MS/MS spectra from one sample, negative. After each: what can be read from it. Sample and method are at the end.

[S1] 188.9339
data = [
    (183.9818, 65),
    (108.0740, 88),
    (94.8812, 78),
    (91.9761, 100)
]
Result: Likely inorganic or metal-containing ion. The spectrum may be mixed. Retention time: 21.4 min. CE 53.

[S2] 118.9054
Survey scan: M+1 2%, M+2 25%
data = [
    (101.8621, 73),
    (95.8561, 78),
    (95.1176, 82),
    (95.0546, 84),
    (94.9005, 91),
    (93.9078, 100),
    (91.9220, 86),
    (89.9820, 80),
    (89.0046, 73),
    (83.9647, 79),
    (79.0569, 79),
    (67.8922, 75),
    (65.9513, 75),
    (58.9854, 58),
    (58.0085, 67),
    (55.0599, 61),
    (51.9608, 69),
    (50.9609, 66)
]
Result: Likely inorganic or metal-containing ion. Retention time: 24.0 min. CE 53.

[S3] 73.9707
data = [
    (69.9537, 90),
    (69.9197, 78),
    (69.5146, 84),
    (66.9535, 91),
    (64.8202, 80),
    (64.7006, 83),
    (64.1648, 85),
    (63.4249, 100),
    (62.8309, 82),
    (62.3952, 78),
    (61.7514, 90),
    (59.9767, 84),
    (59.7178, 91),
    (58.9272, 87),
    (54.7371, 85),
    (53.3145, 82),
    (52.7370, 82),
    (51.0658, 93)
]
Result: Likely inorganic or metal-containing ion. Retention time: 32.7 min. CE 53.

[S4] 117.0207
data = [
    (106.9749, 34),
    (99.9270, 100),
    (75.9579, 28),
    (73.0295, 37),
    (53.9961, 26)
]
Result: Likely inorganic or metal-containing ion. The spectrum may be mixed. Retention time: 23.7 min. CE 53.

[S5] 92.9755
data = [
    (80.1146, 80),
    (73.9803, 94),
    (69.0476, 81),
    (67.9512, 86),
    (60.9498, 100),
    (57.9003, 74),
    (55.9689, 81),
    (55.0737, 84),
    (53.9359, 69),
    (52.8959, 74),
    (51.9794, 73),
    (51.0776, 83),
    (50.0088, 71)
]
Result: Likely inorganic or metal-containing ion. Retention time: 20.9 min. CE 53.

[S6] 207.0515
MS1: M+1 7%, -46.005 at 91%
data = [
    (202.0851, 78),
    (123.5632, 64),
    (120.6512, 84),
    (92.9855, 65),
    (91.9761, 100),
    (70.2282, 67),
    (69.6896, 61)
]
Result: Tentative composition C8H15O2S2-. Much of the strong signal is not assigned to this ion. Retention time: 19.1 min. CE 53.

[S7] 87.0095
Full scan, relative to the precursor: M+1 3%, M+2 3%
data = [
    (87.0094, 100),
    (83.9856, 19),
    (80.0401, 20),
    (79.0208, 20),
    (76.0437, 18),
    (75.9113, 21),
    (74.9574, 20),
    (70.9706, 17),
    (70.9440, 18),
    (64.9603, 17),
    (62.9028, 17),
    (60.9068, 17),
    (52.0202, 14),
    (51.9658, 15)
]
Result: Likely inorganic or metal-containing ion. Retention time: 22.6 min. CE 53.

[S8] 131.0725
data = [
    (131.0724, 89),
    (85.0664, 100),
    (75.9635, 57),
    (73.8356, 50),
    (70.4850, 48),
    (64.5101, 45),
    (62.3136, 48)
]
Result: Mass differences fit CH2O2 to 85.0664. Tentative composition C6H11O3-. Much of the strong signal is not assigned to this ion. Retention time: 24.1 min. CE 53.

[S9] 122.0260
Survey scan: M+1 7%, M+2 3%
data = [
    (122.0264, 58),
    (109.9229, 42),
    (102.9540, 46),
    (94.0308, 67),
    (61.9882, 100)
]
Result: Likely inorganic or metal-containing ion. Retention time: 19.8 min. CE 53.

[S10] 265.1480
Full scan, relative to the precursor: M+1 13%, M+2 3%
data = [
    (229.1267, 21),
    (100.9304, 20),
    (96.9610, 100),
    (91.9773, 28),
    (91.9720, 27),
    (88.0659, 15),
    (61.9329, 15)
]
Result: Tentative composition C12H25O4S-. A better scan would help confirm this. Retention time: 32.1 min. CE 53.
Possible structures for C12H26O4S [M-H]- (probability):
- Dodecyl sulfate, CCCCCCCCCCCCOS(=O)(=O)O 0.28
- none of these 0.72

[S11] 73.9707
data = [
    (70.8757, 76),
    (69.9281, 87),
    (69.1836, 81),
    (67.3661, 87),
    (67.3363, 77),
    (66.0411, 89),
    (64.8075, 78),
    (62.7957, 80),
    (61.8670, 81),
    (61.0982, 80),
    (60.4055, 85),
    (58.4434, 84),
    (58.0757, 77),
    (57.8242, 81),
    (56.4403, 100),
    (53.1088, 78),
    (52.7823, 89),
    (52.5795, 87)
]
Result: Likely inorganic or metal-containing ion. Retention time: 20.7 min. CE 53.

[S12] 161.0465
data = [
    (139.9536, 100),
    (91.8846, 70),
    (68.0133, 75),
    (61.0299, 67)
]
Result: Tentative composition C7H5N4O-. The spectrum may be mixed. Retention time: 28.8 min. CE 53.

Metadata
Source: Rattus norvegicus
Acquired on: Thermo Q Exactive Orbitrap
This injection: health: control (group housed); dose: 15 mg/kg/day; time: 3 weeks treatment; material: serum; treatment: fluoxetine; group: Control
Study: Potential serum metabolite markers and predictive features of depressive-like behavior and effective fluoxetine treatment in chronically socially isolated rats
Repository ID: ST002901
